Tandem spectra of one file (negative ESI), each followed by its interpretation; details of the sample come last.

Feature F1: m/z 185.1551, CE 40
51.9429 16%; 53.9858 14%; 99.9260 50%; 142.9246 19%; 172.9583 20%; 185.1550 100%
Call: The ion is C11H21O2-. It comes off at 9.4 min.

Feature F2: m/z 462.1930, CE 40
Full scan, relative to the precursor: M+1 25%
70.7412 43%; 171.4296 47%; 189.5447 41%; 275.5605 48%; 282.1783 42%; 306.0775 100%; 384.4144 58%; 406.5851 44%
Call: Best ion formula, uncertain: C19H32N3O8S-. A better scan would help confirm this. Some main peaks are unassigned, so the spectrum may be mixed. It comes off at 9.1 min.

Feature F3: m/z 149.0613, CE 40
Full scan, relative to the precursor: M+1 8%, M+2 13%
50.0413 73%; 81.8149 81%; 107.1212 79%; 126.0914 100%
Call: The ion is C9H9O2-. Some main peaks are unassigned, so the spectrum may be mixed. It comes off at 9.2 min.

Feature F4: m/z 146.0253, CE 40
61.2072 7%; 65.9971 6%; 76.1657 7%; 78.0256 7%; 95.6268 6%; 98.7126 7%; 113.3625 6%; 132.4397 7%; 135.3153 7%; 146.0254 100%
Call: Best ion formula, uncertain: C8H4NO2-. A better scan would help confirm this. It comes off at 9.3 min.

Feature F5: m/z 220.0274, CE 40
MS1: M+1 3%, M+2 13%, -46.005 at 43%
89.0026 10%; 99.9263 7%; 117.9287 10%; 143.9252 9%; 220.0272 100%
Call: Likely inorganic or metal-containing ion. It comes off at 9.4 min.

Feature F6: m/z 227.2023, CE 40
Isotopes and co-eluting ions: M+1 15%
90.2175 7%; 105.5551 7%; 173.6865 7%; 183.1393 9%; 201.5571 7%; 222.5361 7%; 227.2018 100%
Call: Best ion formula, uncertain: C14H27O2-. A better scan would help confirm this. It comes off at 9.0 min.

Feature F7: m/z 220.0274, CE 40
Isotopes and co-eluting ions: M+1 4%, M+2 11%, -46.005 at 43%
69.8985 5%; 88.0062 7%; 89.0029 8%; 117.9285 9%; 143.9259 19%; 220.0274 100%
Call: Likely inorganic or metal-containing ion. A better scan would help confirm this. It comes off at 9.1 min.

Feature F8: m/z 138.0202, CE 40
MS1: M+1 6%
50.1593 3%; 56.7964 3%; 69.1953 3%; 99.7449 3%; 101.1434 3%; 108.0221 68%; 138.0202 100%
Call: The ion is C6H4NO3-. A better scan would help confirm this. It comes off at 9.1 min.

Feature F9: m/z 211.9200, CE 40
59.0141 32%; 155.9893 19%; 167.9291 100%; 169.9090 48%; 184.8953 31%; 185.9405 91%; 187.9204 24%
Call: Likely inorganic or metal-containing ion. It comes off at 9.4 min.

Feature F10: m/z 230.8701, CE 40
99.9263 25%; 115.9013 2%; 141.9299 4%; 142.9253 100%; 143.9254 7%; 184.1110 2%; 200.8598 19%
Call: Likely inorganic or metal-containing ion. It comes off at 9.5 min.

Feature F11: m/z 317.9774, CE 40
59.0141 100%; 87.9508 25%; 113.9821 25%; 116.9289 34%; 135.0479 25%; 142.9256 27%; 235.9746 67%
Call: Likely inorganic or metal-containing ion. It comes off at 9.2 min.

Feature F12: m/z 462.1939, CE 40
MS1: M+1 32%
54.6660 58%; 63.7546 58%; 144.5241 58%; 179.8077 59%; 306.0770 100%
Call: Best ion formula, uncertain: C19H32N3O8S-. A better scan would help confirm this. Some main peaks are unassigned, so the spectrum may be mixed. It comes off at 9.2 min.

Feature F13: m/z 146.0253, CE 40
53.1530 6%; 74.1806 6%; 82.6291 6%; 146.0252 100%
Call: Best ion formula, uncertain: C8H4NO2-. A better scan would help confirm this. It comes off at 9.2 min.

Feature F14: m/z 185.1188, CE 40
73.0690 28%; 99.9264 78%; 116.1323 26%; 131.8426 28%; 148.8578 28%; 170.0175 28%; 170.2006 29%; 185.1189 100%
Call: C10H17O3-; most likely C10H18O3 as [M-H]-. No structure assigned. The spectrum may be mixed. It comes off at 9.3 min.

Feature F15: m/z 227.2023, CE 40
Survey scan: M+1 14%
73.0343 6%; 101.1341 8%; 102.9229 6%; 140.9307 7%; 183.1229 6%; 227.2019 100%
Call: The ion is C14H27O2-. It comes off at 9.4 min.

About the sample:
Organism: Mus musculus
Mass spectrometer: Thermo Q Exactive HF hybrid Orbitrap
Study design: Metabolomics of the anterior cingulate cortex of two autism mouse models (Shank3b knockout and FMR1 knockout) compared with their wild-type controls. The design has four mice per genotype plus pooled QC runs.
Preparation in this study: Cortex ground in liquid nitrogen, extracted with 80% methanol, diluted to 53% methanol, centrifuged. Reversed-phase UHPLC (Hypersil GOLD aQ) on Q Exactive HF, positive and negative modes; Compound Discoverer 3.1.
Material: anterior cingulate cortex
Genotype: Shank3b knockout
Sample metadata: chromatography: Reversed phase; Thermo Hypersil GOLD aQ (100 x 2.1mm,1.9um); treatment: KO
Dataset: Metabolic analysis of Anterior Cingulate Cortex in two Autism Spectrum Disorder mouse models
